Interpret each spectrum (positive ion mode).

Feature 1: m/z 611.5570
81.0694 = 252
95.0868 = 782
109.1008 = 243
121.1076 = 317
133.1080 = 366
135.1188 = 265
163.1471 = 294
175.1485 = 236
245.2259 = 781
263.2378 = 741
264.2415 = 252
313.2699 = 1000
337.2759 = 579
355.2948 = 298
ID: Best ion formula, uncertain: C45H71+. Some main peaks are unassigned, so the spectrum may be mixed. Observed at 8.6 min.

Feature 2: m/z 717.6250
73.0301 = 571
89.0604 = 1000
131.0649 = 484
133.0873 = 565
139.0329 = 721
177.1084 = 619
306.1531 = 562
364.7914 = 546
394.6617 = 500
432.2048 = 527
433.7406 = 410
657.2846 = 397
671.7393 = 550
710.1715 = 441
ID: Best ion formula, uncertain: C42H85O8+. Some main peaks are unassigned, so the spectrum may be mixed. Observed at 8.6 min.

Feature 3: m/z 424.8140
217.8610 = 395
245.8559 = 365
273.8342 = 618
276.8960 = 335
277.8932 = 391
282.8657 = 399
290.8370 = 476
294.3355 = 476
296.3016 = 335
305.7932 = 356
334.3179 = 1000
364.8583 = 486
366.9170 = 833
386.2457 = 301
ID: Likely inorganic or metal-containing ion. Observed at 8.7 min.

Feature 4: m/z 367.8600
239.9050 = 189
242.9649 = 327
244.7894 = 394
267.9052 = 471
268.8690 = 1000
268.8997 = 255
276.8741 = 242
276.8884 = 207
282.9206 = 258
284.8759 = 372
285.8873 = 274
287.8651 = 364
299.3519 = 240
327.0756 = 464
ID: Likely inorganic or metal-containing ion. Observed at 8.7 min.

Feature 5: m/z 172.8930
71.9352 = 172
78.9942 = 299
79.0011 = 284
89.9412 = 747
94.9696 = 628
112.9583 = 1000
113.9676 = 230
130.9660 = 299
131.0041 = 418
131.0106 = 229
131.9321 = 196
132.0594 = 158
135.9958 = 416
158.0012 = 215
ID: Likely inorganic or metal-containing ion. Observed at 8.8 min.

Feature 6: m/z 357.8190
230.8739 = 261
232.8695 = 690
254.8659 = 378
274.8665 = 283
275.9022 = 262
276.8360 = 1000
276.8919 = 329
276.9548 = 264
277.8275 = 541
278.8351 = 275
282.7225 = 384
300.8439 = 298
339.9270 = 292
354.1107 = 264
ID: Likely inorganic or metal-containing ion. Observed at 8.8 min.

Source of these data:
MS platform: Xevo TQ MS
Run details: run type: blank
Study: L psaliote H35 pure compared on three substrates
Keywords: Hyperparasite fungi
